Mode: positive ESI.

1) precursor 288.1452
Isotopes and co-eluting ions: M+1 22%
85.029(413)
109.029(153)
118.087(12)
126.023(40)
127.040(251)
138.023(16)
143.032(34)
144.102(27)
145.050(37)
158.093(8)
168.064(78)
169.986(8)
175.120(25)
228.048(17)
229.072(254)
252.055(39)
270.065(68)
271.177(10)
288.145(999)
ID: Neutral losses: C3H9N to 229.072. Low-mass fragments fit 127.040 C6H7O3+, 109.029 C6H5O2+, 85.029 C4H5O2+. Retention time: 58 s. Collision energy 25.

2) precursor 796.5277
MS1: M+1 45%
75.973(76)
86.097(297) "C5H12N+"
100.096(84)
144.883(77)
162.956(821) "C2H5KO4P+"
166.952(224) "CH5KO5P+"
183.911(74)
184.075(168)
201.934(345)
222.991(96)
233.954(88)
296.068(105) "C8H20KNO6P+"
367.938(85)
557.354(87)
737.456(999) "C39H71KO8P+ (loss of C3H9N)"
796.531(496) "C42H80KNO8P+ (precursor)"
ID: Tentative composition C42H80KNO8P+. Estimated probability 0.50. Retention time: 68 s. Collision energy 25.

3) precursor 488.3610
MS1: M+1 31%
89.061(587)
95.086(117) "C7H11+"
110.930(107)
121.065(266) "C8H9O+"
133.086(659)
147.080(91)
165.092(535) "C10H13O2+"
177.113(272)
209.118(222) "C12H17O3+"
215.092(82)
215.128(223)
233.191(227) "C16H25O+"
271.154(80)
277.217(484)
313.275(382)
327.254(103)
359.208(999)
453.360(389)
471.334(640) "C26H47O7+ (loss of NH3)"
488.357(121) "C26H50NO7+ (precursor)"
ID: Ion formula C26H50NO7+; adduct and structure open. Class: Benzene and substituted derivatives. Estimated probability 1.00. Retention time: 96 s. Collision energy 25.

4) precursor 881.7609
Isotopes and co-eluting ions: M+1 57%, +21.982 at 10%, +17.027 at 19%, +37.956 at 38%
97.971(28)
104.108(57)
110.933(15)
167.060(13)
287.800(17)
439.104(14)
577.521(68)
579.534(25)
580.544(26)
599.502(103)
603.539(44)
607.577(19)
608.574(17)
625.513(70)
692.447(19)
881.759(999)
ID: Tentative composition C55H102NaO6+. The call may need more than this one scan. Retention time: 110 s. Collision energy 25.

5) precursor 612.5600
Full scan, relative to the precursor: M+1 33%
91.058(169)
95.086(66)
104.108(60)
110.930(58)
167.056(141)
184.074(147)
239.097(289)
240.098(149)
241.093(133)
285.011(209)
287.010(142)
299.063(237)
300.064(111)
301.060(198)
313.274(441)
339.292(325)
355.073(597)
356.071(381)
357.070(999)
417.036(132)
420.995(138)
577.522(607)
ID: Ion formula C37H74NO5+; adduct and structure open. Much of the strong signal is not assigned to this ion. Retention time: 117 s. Collision energy 25.

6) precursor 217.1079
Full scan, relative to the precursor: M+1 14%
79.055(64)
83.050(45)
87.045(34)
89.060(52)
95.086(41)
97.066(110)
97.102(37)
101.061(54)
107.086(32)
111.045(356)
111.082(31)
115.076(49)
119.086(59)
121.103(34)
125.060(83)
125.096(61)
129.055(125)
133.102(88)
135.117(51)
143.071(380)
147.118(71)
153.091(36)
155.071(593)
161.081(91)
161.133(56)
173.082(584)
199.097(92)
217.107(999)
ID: Neutral losses: H2O to 199.097. Low-mass fragments fit 147.118 C11H15+, 111.082 C7H11O+, 111.045 C6H7O2+, 107.086 C8H11+, 101.061 C5H9O2+, 97.102 C7H13+, 97.066 C6H9O+, 95.086 C7H11+, 89.060 C4H9O2+, 87.045 C4H7O2+, 83.050 C5H7O+, 79.055 C6H7+. Retention time: 123 s. Collision energy 25.

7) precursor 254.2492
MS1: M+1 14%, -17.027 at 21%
81.071(179) "C6H9+ (loss of C10H23NO)"
81.983(52)
83.087(174) "C6H11+ (loss of C10H21NO)"
95.087(229) "C7H11+ (loss of C9H21NO)"
97.066(63) "C6H9O+ (loss of C10H23N)"
97.102(185) "C7H13+ (loss of C9H19NO)"
100.077(63) "C5H10NO+ (loss of C11H22)"
109.102(115) "C8H13+ (loss of C8H19NO)"
110.106(58)
110.937(57)
111.118(53) "C8H15+ (loss of C8H17NO)"
114.093(145) "C6H12NO+ (loss of C10H20)"
121.102(108)
123.118(109) "C9H15+ (loss of C7H17NO)"
125.097(50) "C8H13O+ (loss of C8H19N)"
135.118(114) "C10H15+ (loss of C6H17NO)"
137.134(69) "C10H17+ (loss of C6H15NO)"
149.133(94)
151.150(53) "C11H19+ (loss of C5H13NO)"
218.200(62)
219.212(321) "C16H27+ (loss of H2O + NH3)"
226.001(66)
234.099(58)
236.209(60)
237.222(210) "C16H29O+ (loss of NH3)"
244.011(81)
254.249(999) "C16H32NO+ (precursor)"
ID: A weak lead: FA 16:1 amide, C16H31NO, [M+H]+. Estimated probability 0.52. Retention time: 139 s. Collision energy 25.

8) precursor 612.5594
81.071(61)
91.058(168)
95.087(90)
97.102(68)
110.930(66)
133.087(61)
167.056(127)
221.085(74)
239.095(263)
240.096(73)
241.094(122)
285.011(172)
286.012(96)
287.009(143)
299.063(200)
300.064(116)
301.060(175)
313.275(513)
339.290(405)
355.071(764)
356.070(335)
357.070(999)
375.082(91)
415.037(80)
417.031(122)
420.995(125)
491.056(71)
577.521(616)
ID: Low-mass fragments fit 133.087 C6H13O3+, 97.102 C7H13+, 95.087 C7H11+, 81.071 C6H9+. The spectrum may be mixed. Retention time: 156 s. Collision energy 25.

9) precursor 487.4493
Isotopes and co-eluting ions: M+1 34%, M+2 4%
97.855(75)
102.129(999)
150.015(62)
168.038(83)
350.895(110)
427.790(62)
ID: Low-mass fragments fit 102.129 C6H16N+. Formula candidates: C28H59N2O4+ (42% of fragment height). Retention time: 198 s. Collision energy 25.

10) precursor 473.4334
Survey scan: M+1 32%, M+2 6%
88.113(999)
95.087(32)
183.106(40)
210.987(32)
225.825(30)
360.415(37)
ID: Low-mass fragments fit 88.113 C5H14N+. Formula candidates: C27H57N2O4+ (72% of fragment height). Retention time: 200 s. Collision energy 25.

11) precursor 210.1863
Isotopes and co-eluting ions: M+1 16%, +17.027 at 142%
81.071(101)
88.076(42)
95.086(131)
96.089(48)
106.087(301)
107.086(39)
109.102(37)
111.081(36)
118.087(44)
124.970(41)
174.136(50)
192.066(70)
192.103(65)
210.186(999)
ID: Ion formula C13H24NO+; adduct and structure open. Retention time: 203 s. Collision energy 25.

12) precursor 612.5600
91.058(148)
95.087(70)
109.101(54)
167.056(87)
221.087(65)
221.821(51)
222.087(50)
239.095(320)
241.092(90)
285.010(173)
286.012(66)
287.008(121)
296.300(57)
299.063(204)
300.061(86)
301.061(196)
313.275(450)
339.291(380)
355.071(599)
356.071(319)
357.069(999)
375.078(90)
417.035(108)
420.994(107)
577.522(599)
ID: Ion formula C37H74NO5+; adduct and structure open. Much of the strong signal is not assigned to this ion. The spectrum may be mixed. Retention time: 210 s. Collision energy 25.

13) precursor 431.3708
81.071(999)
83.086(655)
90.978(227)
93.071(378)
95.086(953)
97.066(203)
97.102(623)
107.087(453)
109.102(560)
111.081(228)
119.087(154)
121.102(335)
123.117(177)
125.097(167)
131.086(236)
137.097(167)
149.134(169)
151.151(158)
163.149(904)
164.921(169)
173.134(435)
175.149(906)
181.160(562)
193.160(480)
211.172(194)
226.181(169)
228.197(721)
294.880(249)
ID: Low-mass fragments fit 173.134 C13H17+, 149.134 C11H17+, 131.086 C10H11+, 125.097 C8H13O+, 119.087 C9H11+, 111.081 C7H11O+, 109.102 C8H13+, 107.087 C8H11+, 97.102 C7H13+, 97.066 C6H9O+, 95.086 C7H11+, 93.071 C7H9+, 83.086 C6H11+, 81.071 C6H9+. The spectrum may be mixed. Retention time: 221 s. Collision energy 25.

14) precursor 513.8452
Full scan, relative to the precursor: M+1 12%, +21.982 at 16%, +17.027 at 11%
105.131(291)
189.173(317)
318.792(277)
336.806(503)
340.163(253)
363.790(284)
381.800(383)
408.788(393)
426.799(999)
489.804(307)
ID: Likely inorganic or metal-containing ion. Estimated probability 0.80. Retention time: 235 s. Collision energy 25.

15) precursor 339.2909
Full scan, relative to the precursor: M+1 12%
81.071(173) "C6H9+"
83.087(190) "C6H11+"
95.086(409) "C7H11+"
97.102(169) "C7H13+"
109.102(240) "C8H13+"
116.999(166)
135.118(230) "C10H15+"
149.133(180) "C11H17+ (loss of C10H22O3)"
195.143(152)
214.016(132)
244.726(154)
261.224(250) "C18H29O+ (loss of C3H10O2)"
279.234(663) "C18H31O2+ (loss of C3H8O)"
295.339(146)
298.309(248)
310.909(270)
339.291(999) "C21H39O3+ (precursor)"
ID: Tentative composition C21H39O3+. Possibly formed in the source. Estimated probability 0.88. Retention time: 242 s. Collision energy 25.

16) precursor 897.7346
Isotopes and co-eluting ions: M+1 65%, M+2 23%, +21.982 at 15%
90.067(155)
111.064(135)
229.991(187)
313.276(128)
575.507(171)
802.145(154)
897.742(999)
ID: Tentative composition C55H102KO6+. This ion alone may not settle the call. Retention time: 278 s. Collision energy 25.

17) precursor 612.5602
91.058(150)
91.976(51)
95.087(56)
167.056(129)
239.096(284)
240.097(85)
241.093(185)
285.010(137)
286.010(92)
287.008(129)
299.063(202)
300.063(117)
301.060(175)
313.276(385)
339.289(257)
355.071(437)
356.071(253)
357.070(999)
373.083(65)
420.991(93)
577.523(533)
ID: Ion formula C37H74NO5+; adduct and structure open. Much of the strong signal is not assigned to this ion. The spectrum may be mixed. Retention time: 281 s. Collision energy 25.

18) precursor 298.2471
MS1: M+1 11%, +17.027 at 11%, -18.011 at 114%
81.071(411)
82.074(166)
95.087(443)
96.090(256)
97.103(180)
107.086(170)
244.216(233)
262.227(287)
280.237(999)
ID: Ion formula C18H33O3+; adduct and structure open. The selected precursor is its M+1 isotope peak. Retention time: 281 s. Collision energy 25.

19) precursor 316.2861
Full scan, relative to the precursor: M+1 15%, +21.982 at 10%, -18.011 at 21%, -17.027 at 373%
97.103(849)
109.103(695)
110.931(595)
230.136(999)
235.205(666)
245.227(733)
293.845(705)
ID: Tentative composition C18H38NO3+. Retention time: 289 s. Collision energy 25.

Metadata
Organism or sample type: Mus musculus
Acquired on: Thermo Q Exactive Plus Orbitrap
Method: positive mode, reversed phase C18
Genotype: LBP overexpression knock-in (LBP KI/KI)
Time: 16 weeks
Material: liver
Treatment: high-fat diet
Sample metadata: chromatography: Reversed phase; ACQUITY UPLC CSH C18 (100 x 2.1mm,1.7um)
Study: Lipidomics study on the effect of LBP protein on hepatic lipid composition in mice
